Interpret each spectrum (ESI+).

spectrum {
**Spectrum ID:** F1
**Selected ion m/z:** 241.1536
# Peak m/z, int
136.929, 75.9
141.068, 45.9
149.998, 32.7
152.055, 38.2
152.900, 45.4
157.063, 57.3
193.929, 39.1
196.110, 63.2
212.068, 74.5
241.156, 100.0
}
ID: Tentative composition C12H21N2O3+. This ion alone may not settle the call. Retention 0.5 min.

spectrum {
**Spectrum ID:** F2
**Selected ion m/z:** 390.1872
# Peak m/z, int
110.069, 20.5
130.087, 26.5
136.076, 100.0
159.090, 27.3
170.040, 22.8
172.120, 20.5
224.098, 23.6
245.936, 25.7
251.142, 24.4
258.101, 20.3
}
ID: Small ions: 136.076 C8H10NO+, 130.087 C6H12NO2+. Retention 3.0 min.

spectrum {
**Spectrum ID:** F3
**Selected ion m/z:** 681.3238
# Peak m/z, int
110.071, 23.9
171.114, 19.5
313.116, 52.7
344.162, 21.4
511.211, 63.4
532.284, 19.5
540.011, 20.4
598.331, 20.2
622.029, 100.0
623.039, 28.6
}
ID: Unassigned. Retention 4.0 min.

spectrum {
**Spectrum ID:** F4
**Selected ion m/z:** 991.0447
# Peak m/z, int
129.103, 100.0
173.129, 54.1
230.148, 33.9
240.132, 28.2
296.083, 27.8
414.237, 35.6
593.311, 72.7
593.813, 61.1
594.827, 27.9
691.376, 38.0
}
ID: Small ions: 129.103 C6H13N2O+. Retention 5.6 min.

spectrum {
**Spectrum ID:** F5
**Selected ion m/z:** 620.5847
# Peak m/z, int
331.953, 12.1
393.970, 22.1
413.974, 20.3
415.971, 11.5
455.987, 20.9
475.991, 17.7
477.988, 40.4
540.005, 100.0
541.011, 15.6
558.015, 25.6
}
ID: Reads as inorganic or metal-containing ion. Estimated probability 0.80. Retention 5.6 min.

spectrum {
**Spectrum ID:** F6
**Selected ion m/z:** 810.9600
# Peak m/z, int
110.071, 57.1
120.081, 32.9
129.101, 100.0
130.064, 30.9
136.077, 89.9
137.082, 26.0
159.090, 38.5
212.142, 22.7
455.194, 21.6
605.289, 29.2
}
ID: Small ions: 120.081 C8H10N+. Retention 6.6 min.

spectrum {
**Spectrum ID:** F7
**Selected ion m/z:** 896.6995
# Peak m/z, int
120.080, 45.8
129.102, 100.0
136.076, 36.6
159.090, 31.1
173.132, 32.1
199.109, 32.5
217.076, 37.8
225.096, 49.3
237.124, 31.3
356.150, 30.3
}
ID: Small ions: 136.076 C8H10NO+, 120.080 C8H10N+. Retention 6.7 min.

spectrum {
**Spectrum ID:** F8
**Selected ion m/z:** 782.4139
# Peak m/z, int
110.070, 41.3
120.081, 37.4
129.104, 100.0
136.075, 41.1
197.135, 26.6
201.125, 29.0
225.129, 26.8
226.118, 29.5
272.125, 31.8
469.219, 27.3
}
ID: Small ions: 120.081 C8H10N+. Retention 6.8 min.

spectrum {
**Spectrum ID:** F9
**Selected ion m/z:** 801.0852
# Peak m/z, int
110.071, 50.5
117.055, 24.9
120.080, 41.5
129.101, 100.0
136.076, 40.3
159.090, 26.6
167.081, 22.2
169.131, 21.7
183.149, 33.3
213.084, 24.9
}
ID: Small ions: 136.076 C8H10NO+, 120.080 C8H10N+. Retention 6.8 min.

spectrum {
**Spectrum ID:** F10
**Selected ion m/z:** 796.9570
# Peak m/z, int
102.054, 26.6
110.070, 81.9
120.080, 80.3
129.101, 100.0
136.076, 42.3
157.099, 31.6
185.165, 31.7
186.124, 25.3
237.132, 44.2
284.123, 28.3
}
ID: Small ions: 136.076 C8H10NO+, 120.080 C8H10N+, 102.054 C4H8NO2+. Retention 7.0 min.

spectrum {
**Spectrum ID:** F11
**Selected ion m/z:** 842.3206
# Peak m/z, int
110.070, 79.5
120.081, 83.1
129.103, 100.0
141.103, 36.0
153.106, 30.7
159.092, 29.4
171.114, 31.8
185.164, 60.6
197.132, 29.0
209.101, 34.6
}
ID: Small ions: 141.103 C7H13N2O+, 129.103 C6H13N2O+, 120.081 C8H10N+. Retention 7.1 min.

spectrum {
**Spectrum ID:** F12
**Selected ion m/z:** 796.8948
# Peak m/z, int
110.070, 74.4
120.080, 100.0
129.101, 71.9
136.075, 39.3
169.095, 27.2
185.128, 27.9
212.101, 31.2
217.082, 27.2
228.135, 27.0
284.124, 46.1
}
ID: Not annotated. Retention 7.1 min.

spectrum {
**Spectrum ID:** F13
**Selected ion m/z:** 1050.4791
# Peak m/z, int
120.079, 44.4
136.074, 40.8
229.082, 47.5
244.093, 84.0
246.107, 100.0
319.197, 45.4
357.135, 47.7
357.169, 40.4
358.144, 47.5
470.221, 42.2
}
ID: Unknown. Retention 7.2 min.

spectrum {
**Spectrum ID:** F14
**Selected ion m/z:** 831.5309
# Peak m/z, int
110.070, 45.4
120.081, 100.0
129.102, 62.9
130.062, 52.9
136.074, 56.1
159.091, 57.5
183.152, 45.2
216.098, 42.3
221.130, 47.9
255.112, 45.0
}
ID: Small ions: 120.081 C8H10N+. Retention 7.4 min.

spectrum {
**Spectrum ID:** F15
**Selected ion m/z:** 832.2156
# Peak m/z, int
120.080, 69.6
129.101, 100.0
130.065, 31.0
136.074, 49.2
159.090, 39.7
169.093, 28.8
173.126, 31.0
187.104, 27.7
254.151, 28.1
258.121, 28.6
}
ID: Small ions: 130.065 C9H8N+. Retention 7.4 min.

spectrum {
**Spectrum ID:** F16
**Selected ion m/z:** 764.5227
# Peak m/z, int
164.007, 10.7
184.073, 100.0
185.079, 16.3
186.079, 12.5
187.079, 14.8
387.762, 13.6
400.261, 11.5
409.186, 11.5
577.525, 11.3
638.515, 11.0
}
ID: Tentative composition C41H76NNaO8P+. This ion alone may not settle the call. Estimated probability 0.79. Retention 13.3 min.
Peak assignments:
  m/z 164.007 C2H8NNaO4P+

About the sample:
Organism: Homo sapiens
Instrument: maXis
Sample: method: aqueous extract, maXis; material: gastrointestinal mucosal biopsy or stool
Title: Human dataset
